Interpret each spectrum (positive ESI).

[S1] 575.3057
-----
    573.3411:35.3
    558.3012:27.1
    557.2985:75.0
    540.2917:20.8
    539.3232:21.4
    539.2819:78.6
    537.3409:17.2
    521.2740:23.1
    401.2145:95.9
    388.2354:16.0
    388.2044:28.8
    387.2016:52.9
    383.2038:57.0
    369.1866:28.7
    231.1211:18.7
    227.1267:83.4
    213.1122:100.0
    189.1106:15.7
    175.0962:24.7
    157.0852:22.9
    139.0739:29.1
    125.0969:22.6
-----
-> Best ion formula, uncertain: C28H47O12+. RT = 4.7 min.
Peak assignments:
540.2917 C28H44O10+•
539.2819 C28H43O10+ (loss of 2 H2O)
521.2740 C28H41O9+ (loss of 3 H2O)
401.2145 C20H33O8+ (loss of C8H14O4)
383.2038 C20H31O7+ (loss of C8H16O5)
231.1211 C11H19O5+
227.1267 C12H19O4+
213.1122 C11H17O4+
189.1106 C9H17O4+
175.0962 C8H15O4+
157.0852 C8H13O3+
139.0739 C8H11O2+

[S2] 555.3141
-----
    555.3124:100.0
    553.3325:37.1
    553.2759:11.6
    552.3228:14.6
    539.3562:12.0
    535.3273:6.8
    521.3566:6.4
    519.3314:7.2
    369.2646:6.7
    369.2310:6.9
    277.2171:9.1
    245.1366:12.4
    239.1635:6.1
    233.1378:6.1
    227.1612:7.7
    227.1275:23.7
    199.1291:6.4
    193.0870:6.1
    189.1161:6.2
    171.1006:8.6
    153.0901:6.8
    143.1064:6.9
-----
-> Best ion formula, uncertain: C27H48NaO10+. Another ion of the same compound would help confirm this. RT = 4.7 min

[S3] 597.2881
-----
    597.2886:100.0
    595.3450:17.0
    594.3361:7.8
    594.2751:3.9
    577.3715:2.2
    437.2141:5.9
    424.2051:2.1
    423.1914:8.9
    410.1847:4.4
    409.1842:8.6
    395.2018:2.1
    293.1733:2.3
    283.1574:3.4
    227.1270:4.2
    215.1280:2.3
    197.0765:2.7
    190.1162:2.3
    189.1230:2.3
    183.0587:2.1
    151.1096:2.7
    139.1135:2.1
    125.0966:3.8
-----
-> Best ion formula, uncertain: C28H46NaO12+. This scan alone may not settle the call. RT = 4.7 min

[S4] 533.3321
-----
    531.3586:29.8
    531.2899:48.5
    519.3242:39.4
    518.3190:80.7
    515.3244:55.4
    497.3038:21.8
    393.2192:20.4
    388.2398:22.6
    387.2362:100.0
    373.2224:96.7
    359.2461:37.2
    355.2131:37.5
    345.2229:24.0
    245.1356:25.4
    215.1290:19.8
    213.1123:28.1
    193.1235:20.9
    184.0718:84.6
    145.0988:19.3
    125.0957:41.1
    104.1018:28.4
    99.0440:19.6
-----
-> Small ions: 125.0957 C8H13O+, 99.0440 C5H7O2+. RT = 4.7 min

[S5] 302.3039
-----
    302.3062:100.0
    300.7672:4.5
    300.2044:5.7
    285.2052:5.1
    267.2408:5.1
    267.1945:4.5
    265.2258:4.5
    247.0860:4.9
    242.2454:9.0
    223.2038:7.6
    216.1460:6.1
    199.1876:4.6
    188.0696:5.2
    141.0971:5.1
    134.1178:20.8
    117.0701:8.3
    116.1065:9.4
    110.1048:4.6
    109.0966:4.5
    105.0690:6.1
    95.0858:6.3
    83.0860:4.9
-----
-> Small ions: 116.1065 C6H14NO+, 95.0858 C7H11+. RT = 4.7 min

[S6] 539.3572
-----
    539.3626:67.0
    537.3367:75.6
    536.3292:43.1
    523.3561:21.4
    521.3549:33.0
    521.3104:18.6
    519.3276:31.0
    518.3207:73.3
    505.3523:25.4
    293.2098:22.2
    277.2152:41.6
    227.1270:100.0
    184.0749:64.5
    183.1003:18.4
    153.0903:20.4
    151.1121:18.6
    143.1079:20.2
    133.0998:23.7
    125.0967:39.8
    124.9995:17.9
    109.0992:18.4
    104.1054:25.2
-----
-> Unassigned. RT = 4.7 min

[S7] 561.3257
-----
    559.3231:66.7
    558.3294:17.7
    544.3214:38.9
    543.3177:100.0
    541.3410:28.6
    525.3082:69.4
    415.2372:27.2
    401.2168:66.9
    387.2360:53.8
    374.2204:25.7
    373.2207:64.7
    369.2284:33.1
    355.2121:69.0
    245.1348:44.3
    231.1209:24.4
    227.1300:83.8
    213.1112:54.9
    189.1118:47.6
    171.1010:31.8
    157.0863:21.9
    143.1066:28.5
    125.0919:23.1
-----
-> Ion formula C28H49O11+; adduct and structure open. This scan alone may not settle the call. RT = 4.8 min

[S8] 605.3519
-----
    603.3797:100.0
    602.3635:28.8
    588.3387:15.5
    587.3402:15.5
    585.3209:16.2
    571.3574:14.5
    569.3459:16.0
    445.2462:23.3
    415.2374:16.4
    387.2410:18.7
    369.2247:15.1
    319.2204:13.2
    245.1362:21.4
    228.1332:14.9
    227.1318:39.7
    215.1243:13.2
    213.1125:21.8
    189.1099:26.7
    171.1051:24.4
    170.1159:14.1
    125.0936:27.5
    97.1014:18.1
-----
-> Best ion formula, uncertain: C30H53O12+. This scan alone may not settle the call. Some main peaks are unassigned, so the spectrum may be mixed. RT = 4.8 min

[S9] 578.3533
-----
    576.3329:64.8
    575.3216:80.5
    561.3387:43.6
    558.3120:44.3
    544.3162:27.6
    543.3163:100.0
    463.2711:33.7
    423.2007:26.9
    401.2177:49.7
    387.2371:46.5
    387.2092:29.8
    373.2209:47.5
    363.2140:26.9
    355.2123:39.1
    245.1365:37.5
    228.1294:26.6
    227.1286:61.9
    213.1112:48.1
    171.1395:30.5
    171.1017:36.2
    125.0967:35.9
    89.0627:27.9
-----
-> Ion formula C28H52NO11+; adduct and structure open. This scan alone may not settle the call. RT = 4.8 min

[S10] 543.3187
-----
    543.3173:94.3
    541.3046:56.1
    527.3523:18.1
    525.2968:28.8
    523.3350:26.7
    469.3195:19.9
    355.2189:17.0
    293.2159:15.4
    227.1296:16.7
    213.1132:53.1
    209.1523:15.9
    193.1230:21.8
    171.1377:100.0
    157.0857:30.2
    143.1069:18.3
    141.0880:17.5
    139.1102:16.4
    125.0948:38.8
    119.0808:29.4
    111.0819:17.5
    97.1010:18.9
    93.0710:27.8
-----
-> Small ions: 171.1377 C10H19O2+, 157.0857 C8H13O3+, 119.0808 C4H11N2O2+, 97.1010 C7H13+. RT = 4.8 min

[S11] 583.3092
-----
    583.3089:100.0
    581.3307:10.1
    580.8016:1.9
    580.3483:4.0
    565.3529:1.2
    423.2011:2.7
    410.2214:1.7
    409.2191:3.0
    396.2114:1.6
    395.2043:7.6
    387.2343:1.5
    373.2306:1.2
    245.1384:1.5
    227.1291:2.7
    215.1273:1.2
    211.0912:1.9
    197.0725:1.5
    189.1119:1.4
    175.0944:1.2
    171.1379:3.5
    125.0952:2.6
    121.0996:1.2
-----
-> Ion formula C28H48NaO11+; adduct and structure open. Another ion of the same compound would help confirm this. RT = 4.8 min

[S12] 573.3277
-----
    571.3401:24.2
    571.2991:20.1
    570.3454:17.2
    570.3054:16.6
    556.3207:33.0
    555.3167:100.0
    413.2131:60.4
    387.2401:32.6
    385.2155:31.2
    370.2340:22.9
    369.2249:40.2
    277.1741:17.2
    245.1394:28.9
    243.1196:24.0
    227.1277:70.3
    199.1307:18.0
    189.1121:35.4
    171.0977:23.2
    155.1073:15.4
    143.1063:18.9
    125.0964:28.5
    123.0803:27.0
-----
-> Best ion formula, uncertain: C29H49O11+. Another ion of the same compound would help confirm this. RT = 4.8 min

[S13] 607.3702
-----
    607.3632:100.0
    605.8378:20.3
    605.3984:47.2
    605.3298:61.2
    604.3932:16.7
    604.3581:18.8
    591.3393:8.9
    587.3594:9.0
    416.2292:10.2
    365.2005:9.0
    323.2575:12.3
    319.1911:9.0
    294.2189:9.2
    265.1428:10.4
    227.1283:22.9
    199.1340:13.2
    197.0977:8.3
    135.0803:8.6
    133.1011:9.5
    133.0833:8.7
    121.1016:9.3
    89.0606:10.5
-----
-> Small ions: 135.0803 C9H11O+, 133.1011 C10H13+. RT = 4.8 min

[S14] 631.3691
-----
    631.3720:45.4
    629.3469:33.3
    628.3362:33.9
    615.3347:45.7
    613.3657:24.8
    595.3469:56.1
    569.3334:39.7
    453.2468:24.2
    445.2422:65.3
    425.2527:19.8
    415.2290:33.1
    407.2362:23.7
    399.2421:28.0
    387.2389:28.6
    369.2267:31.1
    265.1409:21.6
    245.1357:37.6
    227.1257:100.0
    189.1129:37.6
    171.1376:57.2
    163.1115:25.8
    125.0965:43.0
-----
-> Best ion formula, uncertain: C32H55O12+. This scan alone may not settle the call. RT = 4.8 min

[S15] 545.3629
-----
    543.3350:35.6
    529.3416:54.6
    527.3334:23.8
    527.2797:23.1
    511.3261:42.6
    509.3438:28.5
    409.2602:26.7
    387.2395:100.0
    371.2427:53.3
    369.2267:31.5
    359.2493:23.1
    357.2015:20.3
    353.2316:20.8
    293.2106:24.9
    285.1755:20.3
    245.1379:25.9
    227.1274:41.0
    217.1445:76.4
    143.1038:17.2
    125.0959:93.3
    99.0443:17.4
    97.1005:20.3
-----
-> Small ions: 125.0959 C8H13O+, 99.0443 C5H7O2+, 97.1005 C7H13+. RT = 4.9 min

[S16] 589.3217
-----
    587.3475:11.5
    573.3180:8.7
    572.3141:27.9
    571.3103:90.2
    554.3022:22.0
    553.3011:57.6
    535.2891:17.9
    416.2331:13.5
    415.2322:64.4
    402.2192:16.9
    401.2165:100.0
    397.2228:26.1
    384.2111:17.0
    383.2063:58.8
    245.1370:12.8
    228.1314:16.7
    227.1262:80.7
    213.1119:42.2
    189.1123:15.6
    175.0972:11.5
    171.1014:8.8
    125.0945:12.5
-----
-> Best ion formula, uncertain: C29H49O12+. RT = 4.9 min.
Peak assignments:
571.3103 C29H47O11+ (loss of H2O)
535.2891 C29H43O9+ (loss of 3 H2O)
415.2322 C21H35O8+ (loss of C8H14O4)
401.2165 C20H33O8+ (loss of C9H16O4)
383.2063 C20H31O7+
245.1370 C12H21O5+
227.1262 C12H19O4+
213.1119 C11H17O4+
189.1123 C9H17O4+
171.1014 C9H15O3+

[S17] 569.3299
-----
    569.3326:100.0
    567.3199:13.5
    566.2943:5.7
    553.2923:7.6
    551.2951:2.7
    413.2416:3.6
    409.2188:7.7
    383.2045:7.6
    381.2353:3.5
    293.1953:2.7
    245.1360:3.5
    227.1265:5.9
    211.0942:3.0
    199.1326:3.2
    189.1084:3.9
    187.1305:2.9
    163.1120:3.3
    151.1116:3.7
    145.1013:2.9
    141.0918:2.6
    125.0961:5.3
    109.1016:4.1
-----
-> Best ion formula, uncertain: C30H49O10+. This scan alone may not settle the call. RT = 4.9 min

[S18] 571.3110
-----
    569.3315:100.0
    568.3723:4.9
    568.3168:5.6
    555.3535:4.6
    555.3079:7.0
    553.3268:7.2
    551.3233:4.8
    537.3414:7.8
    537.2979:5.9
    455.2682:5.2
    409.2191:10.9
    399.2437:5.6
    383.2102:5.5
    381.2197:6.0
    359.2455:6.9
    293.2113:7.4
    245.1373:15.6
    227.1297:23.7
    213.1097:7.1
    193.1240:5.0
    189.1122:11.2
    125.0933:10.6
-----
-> Ion formula C29H47O11+; adduct and structure open. Another ion of the same compound would help confirm this. RT = 4.9 min

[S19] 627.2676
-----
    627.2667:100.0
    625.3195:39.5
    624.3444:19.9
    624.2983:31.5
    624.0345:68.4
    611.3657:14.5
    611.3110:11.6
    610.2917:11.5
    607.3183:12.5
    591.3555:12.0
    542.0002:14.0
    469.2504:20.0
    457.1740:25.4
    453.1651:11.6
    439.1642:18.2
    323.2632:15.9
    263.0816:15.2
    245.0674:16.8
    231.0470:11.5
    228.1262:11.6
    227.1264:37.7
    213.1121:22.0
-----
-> No annotation. RT = 4.9 min

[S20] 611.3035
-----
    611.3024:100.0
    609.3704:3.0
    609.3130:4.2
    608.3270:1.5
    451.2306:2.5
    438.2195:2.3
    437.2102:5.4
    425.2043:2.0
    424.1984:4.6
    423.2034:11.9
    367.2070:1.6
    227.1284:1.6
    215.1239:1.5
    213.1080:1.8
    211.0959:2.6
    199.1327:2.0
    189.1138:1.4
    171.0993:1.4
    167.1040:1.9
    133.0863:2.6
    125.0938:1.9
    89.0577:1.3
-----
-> Best ion formula, uncertain: C29H48NaO12+. This scan alone may not settle the call. RT = 4.9 min

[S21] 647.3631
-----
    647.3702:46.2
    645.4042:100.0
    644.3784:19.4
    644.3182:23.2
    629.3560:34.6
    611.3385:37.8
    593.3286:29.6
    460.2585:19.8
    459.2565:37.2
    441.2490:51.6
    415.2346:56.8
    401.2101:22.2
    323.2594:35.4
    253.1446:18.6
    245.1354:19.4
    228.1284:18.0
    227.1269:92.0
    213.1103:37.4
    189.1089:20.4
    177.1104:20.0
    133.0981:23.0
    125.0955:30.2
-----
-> Losses from the precursor: 2 H2O to 611.3385, 3 H2O to 593.3286. Small ions: 125.0955 C8H13O+. RT = 4.9 min

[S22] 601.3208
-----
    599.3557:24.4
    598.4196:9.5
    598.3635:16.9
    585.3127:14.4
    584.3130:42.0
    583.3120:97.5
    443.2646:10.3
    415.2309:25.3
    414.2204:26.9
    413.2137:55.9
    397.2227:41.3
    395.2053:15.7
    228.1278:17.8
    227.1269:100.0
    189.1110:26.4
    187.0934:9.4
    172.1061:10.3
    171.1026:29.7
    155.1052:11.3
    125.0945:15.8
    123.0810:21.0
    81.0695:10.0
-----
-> Ion formula C30H49O12+; adduct and structure open. This scan alone may not settle the call. RT = 4.9 min
